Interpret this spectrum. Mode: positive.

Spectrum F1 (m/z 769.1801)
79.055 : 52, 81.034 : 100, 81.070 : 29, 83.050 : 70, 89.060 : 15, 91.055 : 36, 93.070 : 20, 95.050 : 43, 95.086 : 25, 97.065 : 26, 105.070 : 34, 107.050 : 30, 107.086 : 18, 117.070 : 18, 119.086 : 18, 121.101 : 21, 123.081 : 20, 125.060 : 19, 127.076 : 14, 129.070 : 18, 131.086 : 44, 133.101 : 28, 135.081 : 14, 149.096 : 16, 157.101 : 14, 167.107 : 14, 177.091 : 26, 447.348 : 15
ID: Fragments with one fitting formula: 157.101 C12H13+, 131.086 C10H11+, 129.070 C10H9+, 127.076 C7H11O2+, 121.101 C9H13+, 119.086 C9H11+, 117.070 C9H9+, 107.086 C8H11+, 107.050 C7H7O+, 105.070 C8H9+, 97.065 C6H9O+, 95.086 C7H11+, 95.050 C6H7O+, 93.070 C7H9+, 91.055 C7H7+, 89.060 C4H9O2+, 83.050 C5H7O+, 81.070 C6H9+, 81.034 C5H5O+, 79.055 C6H7+. Observed at 274 s.

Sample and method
Species: Homo sapiens
Mass spectrometer: Q Exactive
Sample metadata: material: feces; method: Q Exactive
Data set: AMG SeedGrant
